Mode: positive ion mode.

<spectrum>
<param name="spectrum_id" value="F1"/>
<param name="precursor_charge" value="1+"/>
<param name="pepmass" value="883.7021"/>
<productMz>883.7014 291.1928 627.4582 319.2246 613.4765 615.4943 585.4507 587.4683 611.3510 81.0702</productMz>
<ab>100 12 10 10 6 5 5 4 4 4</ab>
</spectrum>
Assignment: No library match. No confident formula. Low-mass fragments fit 81.0702 C6H9+. Observed at 737 s.

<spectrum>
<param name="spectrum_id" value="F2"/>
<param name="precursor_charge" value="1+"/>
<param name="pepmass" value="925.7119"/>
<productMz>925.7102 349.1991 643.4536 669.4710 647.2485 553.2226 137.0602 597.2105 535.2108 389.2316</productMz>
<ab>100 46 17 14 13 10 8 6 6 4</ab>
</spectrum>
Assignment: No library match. No confident formula. Low-mass fragments fit 137.0602 C8H9O2+. Observed at 734 s.

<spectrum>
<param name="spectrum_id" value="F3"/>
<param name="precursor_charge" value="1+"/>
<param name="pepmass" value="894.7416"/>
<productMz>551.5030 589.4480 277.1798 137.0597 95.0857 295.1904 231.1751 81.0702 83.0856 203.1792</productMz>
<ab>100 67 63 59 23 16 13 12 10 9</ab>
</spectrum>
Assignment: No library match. No confident formula. Low-mass fragments fit 95.0857 C7H11+, 83.0856 C6H11+, 81.0702 C6H9+. Observed at 734 s.

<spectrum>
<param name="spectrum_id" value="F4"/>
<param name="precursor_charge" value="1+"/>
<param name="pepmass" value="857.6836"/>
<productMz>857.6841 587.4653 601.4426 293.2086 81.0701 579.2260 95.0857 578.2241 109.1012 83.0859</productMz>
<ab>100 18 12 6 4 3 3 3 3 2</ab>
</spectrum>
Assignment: Best ion formula, uncertain: C51H94NaO8+. Observed at 722 s.
Annotated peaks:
  857.6841 precursor
  601.4426 C35H62NaO6+
  587.4653 C35H64NaO5+
  293.2086 C16H30NaO3+
  109.1012 C8H13+
  95.0857 C7H11+
  83.0859 C6H11+
  81.0701 C6H9+

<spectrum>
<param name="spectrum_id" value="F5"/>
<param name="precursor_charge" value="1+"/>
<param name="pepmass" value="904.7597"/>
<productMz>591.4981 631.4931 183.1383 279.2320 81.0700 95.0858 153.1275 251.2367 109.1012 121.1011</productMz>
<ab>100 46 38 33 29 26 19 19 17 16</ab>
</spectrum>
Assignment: Best ion formula, uncertain: C55H102NO8+. Observed at 724 s.
Annotated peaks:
  631.4931 C39H67O6+
  591.4981 C37H67O5+
  279.2320 C18H31O2+
  251.2367 C17H31O+
  183.1383 C11H19O2+
  153.1275 C10H17O+
  121.1011 C9H13+
  109.1012 C8H13+
  95.0858 C7H11+
  81.0700 C6H9+

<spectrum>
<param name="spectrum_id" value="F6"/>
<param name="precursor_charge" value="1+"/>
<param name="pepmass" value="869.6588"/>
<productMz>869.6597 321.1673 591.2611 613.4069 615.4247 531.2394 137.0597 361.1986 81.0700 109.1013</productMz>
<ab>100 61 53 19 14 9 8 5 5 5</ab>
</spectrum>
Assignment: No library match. No confident formula. Low-mass fragments fit 109.1013 C8H13+, 81.0700 C6H9+. Observed at 732 s.

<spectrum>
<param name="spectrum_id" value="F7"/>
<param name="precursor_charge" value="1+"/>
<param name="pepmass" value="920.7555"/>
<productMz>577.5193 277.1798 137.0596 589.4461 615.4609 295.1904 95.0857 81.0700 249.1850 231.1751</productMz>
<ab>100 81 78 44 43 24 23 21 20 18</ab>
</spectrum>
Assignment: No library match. No confident formula. Low-mass fragments fit 95.0857 C7H11+, 81.0700 C6H9+. Observed at 729 s.

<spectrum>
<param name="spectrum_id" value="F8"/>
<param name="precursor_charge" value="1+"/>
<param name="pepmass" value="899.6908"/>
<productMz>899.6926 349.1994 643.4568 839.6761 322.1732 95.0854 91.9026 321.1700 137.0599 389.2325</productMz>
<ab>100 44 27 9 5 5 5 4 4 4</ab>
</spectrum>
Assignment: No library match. No confident formula. Low-mass fragments fit 95.0854 C7H11+. Observed at 728 s.

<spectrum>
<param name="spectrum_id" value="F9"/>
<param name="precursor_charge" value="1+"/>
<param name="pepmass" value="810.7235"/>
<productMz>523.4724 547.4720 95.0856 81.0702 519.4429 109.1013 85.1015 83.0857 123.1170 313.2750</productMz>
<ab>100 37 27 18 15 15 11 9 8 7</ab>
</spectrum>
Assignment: Best ion formula, uncertain: C49H96NO7+. Observed at 734 s.
Annotated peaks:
  523.4724 C33H63O4+
  313.2750 C19H37O3+
  123.1170 C9H15+
  109.1013 C8H13+
  95.0856 C7H11+
  85.1015 C6H13+
  83.0857 C6H11+
  81.0702 C6H9+

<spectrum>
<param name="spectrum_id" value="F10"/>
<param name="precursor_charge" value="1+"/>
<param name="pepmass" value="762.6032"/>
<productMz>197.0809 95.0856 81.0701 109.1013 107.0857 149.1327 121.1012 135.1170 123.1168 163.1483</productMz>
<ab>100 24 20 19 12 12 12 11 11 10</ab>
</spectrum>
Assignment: C49H80NO5+; most likely C49H76O5 as [M+NH4]+. No structure assigned. Likely class: Prenol lipids. Observed at 723 s.
Annotated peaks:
  197.0809 C10H13O4+
  163.1483 C12H19+
  149.1327 C11H17+
  135.1170 C10H15+
  123.1168 C9H15+
  121.1012 C9H13+
  109.1013 C8H13+
  107.0857 C8H11+
  95.0856 C7H11+
  81.0701 C6H9+

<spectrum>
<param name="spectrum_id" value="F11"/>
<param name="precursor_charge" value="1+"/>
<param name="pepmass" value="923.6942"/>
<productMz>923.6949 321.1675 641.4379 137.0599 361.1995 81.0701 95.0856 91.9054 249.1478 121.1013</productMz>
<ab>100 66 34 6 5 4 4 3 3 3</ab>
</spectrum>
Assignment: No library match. No confident formula. Low-mass fragments fit 95.0856 C7H11+, 81.0701 C6H9+. Observed at 721 s.

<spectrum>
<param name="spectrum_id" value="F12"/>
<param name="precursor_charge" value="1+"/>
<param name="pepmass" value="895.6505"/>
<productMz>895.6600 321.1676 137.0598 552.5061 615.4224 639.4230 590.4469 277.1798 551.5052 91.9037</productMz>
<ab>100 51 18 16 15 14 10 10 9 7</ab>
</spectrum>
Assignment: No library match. No confident formula. Observed at 743 s.

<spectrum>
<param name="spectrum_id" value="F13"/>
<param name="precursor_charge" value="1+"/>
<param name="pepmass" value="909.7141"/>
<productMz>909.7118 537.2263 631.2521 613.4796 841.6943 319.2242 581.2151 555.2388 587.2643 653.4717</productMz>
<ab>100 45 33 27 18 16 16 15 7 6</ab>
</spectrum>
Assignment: Best ion formula, uncertain: C55H98NaO8+. A better scan would help confirm this. Observed at 739 s.

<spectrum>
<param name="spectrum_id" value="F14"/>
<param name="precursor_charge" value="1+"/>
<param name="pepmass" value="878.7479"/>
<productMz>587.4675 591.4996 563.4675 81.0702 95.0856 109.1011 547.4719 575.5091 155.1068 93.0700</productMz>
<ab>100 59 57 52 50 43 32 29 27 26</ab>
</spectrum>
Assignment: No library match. No confident formula. Low-mass fragments fit 155.1068 C9H15O2+, 109.1011 C8H13+, 95.0856 C7H11+, 93.0700 C7H9+, 81.0702 C6H9+. Observed at 735 s.

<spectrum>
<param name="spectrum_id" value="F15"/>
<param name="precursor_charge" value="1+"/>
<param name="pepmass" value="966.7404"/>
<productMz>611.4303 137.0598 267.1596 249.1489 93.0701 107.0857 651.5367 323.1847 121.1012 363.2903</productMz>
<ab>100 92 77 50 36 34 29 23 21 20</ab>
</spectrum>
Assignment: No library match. No confident formula. Low-mass fragments fit 121.1012 C9H13+, 107.0857 C8H11+, 93.0701 C7H9+. Observed at 727 s.

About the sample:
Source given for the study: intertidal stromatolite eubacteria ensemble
Instrument: Q Exactive
Preparation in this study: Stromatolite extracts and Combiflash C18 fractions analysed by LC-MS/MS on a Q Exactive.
Sample metadata: setting: intertidal pool
Dataset: South African Stromatolites 03/18 Scoenmakerskop
